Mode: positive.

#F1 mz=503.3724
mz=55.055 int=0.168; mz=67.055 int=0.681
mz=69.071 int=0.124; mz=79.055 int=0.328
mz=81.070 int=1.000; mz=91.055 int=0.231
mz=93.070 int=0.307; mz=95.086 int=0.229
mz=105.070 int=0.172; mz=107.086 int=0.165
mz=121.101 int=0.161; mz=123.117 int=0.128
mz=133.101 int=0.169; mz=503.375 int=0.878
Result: Ion formula probably C31H51O5+. Confidence 0.77. Collision energy 27.5.

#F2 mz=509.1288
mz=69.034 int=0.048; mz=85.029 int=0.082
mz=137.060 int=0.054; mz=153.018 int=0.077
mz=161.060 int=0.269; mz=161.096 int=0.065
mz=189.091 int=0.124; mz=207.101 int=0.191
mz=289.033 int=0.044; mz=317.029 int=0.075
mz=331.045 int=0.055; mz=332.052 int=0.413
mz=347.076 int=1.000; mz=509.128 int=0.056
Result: Losses from the precursor: C6H10O5 to 347.076. [M+H]+ of C23H24O13; a weak lead is COc1cc(-c2oc3c(OC)c(OC4OC(CO)C(O)C(O)C4O)cc(O)c3c(=O)c2O)ccc1O or something close to it. Likely class: Flavonoids. Confidence 0.50. Collision energy 27.5.

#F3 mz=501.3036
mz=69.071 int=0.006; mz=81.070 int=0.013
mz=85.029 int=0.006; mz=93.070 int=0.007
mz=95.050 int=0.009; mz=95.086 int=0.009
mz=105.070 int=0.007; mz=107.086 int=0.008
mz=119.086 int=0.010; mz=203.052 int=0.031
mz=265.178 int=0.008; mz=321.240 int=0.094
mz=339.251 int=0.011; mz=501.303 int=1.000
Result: Losses from the precursor: C6H10O5 to 339.251, C6H12O6 to 321.240. Ion formula probably C24H46NaO9+. Confidence 0.66. Collision energy 27.5.

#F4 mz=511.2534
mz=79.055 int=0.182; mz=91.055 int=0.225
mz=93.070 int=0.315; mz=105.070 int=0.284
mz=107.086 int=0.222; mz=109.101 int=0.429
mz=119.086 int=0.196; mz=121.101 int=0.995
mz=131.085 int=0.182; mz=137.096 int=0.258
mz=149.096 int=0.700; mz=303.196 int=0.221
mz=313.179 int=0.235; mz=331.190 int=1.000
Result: Losses from the precursor: C6H12O6 to 331.190. C26H39O10+; most likely C26H38O10 as [M+H]+. No structure assigned. Confidence 0.82. Collision energy 27.5.

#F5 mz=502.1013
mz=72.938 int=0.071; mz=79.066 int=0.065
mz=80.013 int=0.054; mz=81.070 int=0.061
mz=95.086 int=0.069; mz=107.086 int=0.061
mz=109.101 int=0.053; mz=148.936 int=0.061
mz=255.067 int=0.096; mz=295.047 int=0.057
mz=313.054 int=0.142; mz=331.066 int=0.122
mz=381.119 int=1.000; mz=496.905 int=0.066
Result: By mass alone: 107.086 C8H11+, 95.086 C7H11+, 81.070 C6H9+. Collision energy 27.5.

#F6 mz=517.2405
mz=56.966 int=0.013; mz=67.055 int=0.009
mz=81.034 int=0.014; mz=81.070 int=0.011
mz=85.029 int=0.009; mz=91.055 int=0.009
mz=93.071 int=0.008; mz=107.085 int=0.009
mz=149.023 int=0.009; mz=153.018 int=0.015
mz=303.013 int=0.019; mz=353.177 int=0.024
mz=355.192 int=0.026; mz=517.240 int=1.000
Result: Ion formula probably C26H38NaO9+. Confidence 0.55. Collision energy 27.5.
Candidates for C26H38O9 [M+Na]+, with the chance of each: 19% 14-Deoxy-11,12-didehydroandrographiside, C=C1CCC2C(C)(COC3OC(CO)C(O)C(O)C3O)C(O)CCC2(C)C1C=CC1=CCOC1=O; 3% CC1=C2C(CC3=C(CCC4C(C)(COC5OC(CO)C(O)C(O)C5O)CCCC34C)C2O)OC1=O; 78% not listed

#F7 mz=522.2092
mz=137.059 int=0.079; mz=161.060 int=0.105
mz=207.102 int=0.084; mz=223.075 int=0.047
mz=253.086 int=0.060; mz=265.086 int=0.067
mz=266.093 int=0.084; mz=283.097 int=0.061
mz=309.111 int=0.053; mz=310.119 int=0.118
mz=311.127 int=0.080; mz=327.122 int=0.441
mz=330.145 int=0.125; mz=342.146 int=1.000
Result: Losses from the precursor: C6H12O6 to 342.146. Candidate ion formulas, none certain: C22H37NO11P+ (100% of fragment height); C27H33NNaO8+ (100% of fragment height). Collision energy 27.5.

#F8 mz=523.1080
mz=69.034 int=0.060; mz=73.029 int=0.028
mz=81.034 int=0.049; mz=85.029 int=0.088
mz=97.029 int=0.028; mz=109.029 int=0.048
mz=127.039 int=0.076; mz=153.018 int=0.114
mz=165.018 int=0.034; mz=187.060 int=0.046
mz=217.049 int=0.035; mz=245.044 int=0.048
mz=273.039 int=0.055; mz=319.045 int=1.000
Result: [M+H]+ of C23H22O14; a weak lead is Myricetin 3-(6-acetylgalactoside), CC(=O)OCC1OC(Oc2c(-c3cc(O)c(O)c(O)c3)oc3cc(O)cc(O)c3c2=O)C(O)C(O)C1O or something close to it. Likely class: Flavonoids. Confidence 0.51. Collision energy 27.5.

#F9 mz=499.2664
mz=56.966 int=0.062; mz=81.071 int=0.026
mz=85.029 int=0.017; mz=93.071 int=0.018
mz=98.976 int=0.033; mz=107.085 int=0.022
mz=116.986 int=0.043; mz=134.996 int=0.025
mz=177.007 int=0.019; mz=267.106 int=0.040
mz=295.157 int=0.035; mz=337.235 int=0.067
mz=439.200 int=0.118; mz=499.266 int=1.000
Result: By mass alone: 107.085 C8H11+, 85.029 C4H5O2+. Collision energy 27.5.

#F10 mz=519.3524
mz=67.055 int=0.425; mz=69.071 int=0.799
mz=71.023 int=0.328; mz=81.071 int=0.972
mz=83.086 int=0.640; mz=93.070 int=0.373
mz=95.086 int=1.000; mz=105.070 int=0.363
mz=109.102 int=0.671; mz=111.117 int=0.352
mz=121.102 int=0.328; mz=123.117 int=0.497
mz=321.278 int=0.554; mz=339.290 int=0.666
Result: Losses from the precursor: C6H12O6 to 339.290. By mass alone: 109.102 C8H13+, 95.086 C7H11+, 83.086 C6H11+. Collision energy 27.5.

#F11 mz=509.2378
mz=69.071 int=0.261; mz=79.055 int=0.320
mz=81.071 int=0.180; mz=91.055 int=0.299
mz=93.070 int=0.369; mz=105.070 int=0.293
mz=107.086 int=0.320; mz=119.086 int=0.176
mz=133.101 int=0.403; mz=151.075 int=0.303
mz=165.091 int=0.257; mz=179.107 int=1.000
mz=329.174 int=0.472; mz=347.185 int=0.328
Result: Losses from the precursor: C6H10O5 to 347.185, C6H12O6 to 329.174. Ion formula probably C26H37O10+. Confidence 0.87. Collision energy 27.5.

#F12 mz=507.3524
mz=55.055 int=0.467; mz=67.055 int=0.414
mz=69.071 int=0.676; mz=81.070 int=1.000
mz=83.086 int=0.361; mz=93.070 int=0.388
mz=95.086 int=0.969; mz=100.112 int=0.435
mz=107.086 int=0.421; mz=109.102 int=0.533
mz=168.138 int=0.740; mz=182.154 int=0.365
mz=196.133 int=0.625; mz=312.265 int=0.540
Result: By mass alone: 168.138 C10H18NO+, 109.102 C8H13+, 95.086 C7H11+. Collision energy 27.5.

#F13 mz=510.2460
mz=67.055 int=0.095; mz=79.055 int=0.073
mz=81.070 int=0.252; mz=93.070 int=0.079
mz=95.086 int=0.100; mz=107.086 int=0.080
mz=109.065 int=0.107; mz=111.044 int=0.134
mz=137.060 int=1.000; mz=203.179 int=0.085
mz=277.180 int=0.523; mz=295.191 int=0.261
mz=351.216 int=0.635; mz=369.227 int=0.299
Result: Losses from the precursor: C2H8NO4P to 369.227. By mass alone: 111.044 C6H7O2+, 109.065 C7H9O+, 95.086 C7H11+. Candidate ion formulas, none certain: C27H37NNaO7+ (80% of fragment height); C22H41NO10P+ (87% of fragment height). Collision energy 27.5.

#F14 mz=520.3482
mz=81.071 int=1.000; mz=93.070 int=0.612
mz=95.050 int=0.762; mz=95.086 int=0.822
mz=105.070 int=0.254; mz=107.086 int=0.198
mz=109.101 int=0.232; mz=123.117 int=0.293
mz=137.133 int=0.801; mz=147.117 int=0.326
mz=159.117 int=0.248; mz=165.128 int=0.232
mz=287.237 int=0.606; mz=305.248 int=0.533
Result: C26H50NO9+; most likely C26H46O9 as [M+NH4]+. No structure assigned. Confidence 0.78. Collision energy 27.5.

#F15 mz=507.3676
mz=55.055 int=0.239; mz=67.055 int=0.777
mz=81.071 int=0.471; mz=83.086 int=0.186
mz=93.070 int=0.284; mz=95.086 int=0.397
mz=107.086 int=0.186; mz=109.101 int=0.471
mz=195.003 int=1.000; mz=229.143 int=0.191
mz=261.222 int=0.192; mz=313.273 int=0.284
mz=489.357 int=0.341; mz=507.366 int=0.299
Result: Losses from the precursor: H2O to 489.357. The ion is C30H51O6+. Confidence 0.99. Collision energy 27.5.

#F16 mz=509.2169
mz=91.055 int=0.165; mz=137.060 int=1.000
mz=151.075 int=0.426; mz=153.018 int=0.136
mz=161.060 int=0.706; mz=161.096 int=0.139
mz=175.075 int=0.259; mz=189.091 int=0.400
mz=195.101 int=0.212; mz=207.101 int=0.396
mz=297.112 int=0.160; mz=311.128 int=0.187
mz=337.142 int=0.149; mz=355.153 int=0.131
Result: C29H33O8+; most likely C29H32O8 as [M+H]+. No structure assigned. Confidence 0.83. Collision energy 27.5.

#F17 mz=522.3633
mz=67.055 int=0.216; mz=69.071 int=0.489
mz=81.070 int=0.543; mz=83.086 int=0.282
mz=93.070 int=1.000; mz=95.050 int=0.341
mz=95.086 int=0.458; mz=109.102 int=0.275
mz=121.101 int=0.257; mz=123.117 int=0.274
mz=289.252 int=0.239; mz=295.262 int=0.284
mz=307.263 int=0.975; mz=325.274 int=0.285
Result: By mass alone: 95.086 C7H11+, 93.070 C7H9+, 81.070 C6H9+. Collision energy 27.5.

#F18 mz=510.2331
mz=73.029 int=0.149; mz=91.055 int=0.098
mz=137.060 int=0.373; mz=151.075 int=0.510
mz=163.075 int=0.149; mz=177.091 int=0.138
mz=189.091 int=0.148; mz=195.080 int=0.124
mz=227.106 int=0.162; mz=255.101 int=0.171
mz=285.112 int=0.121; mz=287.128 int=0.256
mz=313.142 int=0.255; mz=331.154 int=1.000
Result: [M+NH4]+ of C25H32O10; a weak lead is COc1cc(C2Oc3c(OC)cc(CCCO)cc3C2COC2OCC(O)C(O)C2O)ccc1O or something close to it. Likely class: 2-arylbenzofuran flavonoids. Confidence 0.51. Collision energy 27.5.
Candidates for C25H32O10 [M+NH4]+, with the chance of each: 9% COc1cc(C2Oc3c(OC)cc(CCCO)cc3C2COC2OCC(O)C(O)C2O)ccc1O; 3% COc1cc(C2Oc3c(OC)cc(CCCO)cc3C2COC2OC(CO)C(O)C2O)ccc1O; 88% not listed

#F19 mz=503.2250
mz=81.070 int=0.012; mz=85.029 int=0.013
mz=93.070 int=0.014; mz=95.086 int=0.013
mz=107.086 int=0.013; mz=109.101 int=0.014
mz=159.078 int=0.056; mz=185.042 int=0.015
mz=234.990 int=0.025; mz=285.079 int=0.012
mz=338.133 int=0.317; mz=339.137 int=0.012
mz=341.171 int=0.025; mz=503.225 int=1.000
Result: Ion formula probably C25H36NaO9+. Confidence 0.87. Collision energy 27.5.

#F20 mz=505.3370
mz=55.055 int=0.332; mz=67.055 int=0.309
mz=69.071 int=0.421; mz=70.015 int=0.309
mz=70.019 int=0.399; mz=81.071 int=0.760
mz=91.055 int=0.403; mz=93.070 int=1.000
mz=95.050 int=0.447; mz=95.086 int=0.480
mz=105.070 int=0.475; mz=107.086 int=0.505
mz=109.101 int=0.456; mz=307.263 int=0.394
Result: By mass alone: 107.086 C8H11+, 95.086 C7H11+, 93.070 C7H9+. Collision energy 27.5.

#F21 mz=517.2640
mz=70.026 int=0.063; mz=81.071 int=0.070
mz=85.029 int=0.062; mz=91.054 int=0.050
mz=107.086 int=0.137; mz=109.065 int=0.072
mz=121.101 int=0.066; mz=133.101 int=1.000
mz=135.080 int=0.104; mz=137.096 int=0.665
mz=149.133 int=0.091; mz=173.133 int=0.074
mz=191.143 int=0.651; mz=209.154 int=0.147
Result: [M+H]+ of C25H40O11; a weak lead is Gusanlungionoside A, CC1=CC(=O)CC(C)(C)C1C=CC(C)OC1OC(CO)C(O)C(O)C1OC1OC(C)C(O)C(O)C1O or something close to it. Likely class: Fatty Acyls. Confidence 0.51. Collision energy 27.5.
Candidates for C25H40O11 [M+H]+, with the chance of each: 6% Gusanlungionoside A, CC1=CC(=O)CC(C)(C)C1C=CC(C)OC1OC(CO)C(O)C(O)C1OC1OC(C)C(O)C(O)C1O; 4% Eriojaposide B, CC1=CC(=O)CC(C)(C)C1C=CC(C)OC1OC(COC2OC(C)C(O)C(O)C2O)C(O)C(O)C1O; 90% not listed

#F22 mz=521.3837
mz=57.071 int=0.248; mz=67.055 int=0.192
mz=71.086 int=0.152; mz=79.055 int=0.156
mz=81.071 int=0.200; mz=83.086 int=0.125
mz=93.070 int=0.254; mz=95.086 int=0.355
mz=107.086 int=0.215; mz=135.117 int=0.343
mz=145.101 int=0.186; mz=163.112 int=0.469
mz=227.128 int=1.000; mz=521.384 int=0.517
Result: Ion formula probably C31H53O6+. Confidence 0.81. Collision energy 27.5.

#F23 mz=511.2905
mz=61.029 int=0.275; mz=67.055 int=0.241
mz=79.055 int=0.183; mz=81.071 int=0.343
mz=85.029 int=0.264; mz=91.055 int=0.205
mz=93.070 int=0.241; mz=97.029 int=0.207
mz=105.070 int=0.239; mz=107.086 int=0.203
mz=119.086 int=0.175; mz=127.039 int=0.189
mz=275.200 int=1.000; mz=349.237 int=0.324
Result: Losses from the precursor: C6H10O5 to 349.237. Ion formula probably C27H43O9+. Confidence 0.81. Collision energy 27.5.

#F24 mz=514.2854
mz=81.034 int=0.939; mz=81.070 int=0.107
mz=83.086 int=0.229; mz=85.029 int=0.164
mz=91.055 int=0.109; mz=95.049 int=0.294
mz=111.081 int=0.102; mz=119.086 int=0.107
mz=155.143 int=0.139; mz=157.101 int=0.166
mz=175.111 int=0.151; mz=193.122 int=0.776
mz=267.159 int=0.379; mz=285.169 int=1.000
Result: C22H44NO12+; most likely C22H40O12 as [M+NH4]+. No structure assigned. Confidence 0.95. Collision energy 27.5.

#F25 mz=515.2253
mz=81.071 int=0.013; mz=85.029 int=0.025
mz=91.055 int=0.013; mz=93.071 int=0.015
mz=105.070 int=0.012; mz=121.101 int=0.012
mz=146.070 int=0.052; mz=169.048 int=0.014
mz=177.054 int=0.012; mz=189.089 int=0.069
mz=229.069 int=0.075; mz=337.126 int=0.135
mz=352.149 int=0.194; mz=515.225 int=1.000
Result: Ion formula probably C26H36NaO9+. Confidence 0.75. Collision energy 27.5.

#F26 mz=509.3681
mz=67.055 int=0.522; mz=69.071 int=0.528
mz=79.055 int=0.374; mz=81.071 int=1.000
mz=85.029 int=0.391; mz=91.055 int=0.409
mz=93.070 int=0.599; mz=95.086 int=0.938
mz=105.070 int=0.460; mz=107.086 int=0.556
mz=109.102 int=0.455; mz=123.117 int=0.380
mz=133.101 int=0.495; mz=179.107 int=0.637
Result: By mass alone: 107.086 C8H11+, 95.086 C7H11+, 93.070 C7H9+. Collision energy 27.5.

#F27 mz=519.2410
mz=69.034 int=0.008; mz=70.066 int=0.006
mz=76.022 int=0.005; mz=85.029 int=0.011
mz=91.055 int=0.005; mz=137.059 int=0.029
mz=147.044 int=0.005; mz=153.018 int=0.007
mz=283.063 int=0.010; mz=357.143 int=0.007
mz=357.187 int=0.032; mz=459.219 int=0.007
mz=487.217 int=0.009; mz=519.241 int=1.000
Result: Losses from the precursor: C2H4O2 to 459.219. By mass alone: 91.055 C7H7+. Possible markers: 91.055 (benzyl or tropylium). Collision energy 27.5.

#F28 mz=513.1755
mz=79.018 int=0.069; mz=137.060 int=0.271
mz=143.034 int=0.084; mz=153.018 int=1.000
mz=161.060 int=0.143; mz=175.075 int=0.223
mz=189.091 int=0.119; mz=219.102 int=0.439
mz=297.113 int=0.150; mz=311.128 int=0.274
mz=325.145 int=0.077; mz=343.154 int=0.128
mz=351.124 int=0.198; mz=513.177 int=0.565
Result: Losses from the precursor: C6H10O5 to 351.124. C27H29O10+; most likely C27H28O10 as [M+H]+. No structure assigned. Confidence 0.75. Collision energy 27.5.

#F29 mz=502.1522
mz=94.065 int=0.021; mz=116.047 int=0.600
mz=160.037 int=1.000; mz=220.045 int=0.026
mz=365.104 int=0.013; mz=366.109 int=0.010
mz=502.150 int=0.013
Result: Candidate ion formulas, none certain: C25H28NO8S+ (100% of fragment height). If right, neutral C25H27NO8S, [M+H]+. Collision energy 27.5.
